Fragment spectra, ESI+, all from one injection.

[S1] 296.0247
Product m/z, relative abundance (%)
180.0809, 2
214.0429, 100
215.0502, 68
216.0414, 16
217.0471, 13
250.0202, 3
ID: [M+H]+ of C14H11Cl2NO2, probably Diclofenac, O=C(O)Cc1ccccc1Nc1c(Cl)cccc1Cl. Estimated probability 0.89. Elutes at 400 s.
Chance of each structure for C14H11Cl2NO2 [M+H]+: 0.89 Diclofenac, O=C(O)Cc1ccccc1Nc1c(Cl)cccc1Cl | 0.05 2-[3-amino-2-(2,6-dichlorophenyl)phenyl]acetic acid, Nc1cccc(CC(=O)O)c1-c1c(Cl)cccc1Cl | 0.06 other

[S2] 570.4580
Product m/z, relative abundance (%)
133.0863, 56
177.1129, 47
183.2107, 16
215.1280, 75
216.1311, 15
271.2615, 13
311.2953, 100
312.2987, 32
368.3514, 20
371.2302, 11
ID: C29H64NO9+; most likely C29H60O9 as [M+NH4]+. No structure assigned. Class: Organooxygen compounds. A better scan would help confirm this. Estimated probability 0.92. Elutes at 535 s.
Chance of each structure for C29H60O9 [M+NH4]+: 0.25 CCCCCCCCCCCCCOCCOCCOCCOCCOCCOCCOCCOCCO | 0.09 CC(C)CCCCCCCCCCOCCOCCOCCOCCOCCOCCOCCOCCO | 0.66 other

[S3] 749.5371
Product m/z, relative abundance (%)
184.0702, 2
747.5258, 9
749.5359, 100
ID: The ion is C38H78NaO12+. Another ion of the same compound would help confirm this. Elutes at 612 s.

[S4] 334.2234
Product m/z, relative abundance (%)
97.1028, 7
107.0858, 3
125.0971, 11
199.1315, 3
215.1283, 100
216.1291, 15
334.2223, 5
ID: Low-mass fragments fit 97.1028 C7H13+. Ranked ion formulas (unconfirmed): C16H32NO6+ (score 0.50, explains 84%). Elutes at 195 s.

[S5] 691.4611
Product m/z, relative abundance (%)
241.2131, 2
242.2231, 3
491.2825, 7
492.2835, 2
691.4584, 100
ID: C34H68NaO12+; most likely C34H68O12 as [M+Na]+. No structure assigned. Another ion of the same compound would help confirm this. Estimated probability 0.70. Elutes at 520 s.

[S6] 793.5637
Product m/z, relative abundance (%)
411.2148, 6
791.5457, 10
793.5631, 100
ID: Ion formula probably C40H82NaO13+. Another ion of the same compound would help confirm this. Elutes at 610 s.

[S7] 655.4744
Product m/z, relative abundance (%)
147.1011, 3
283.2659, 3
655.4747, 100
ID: Ion formula probably C37H67O9+. Elutes at 704 s.

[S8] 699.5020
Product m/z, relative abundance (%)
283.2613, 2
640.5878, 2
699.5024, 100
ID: Ion formula probably C39H71O10+. Elutes at 699 s.

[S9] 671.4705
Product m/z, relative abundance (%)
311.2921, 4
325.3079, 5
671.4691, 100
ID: Ion formula probably C37H67O10+. Elutes at 663 s.

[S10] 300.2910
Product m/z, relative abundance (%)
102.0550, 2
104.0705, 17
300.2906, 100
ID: Assigned ions: 104.0705 C4H10NO2+, 102.0550 C4H8NO2+. The ion is C18H38NO2+. Class: Carboxylic acids and derivatives. Estimated probability 1.00. Elutes at 423 s.
Chance of each structure for C18H37NO2 [M+H]+: 0.30 2-[dimethyl(tetradecyl)azaniumyl]acetate, CCCCCCCCCCCCCC[N+](C)(C)CC(=O)[O-] | 0.70 other

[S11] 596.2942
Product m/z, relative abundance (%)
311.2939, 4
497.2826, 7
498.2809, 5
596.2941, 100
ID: Ion formula probably C30H43N3NaO8+. Estimated probability 0.54. Elutes at 642 s.

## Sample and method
Organism listed for the study: Homo sapiens
MS platform: maXis
Material: child mattress dust
Health: no asthma
Data set: Mattress Dust
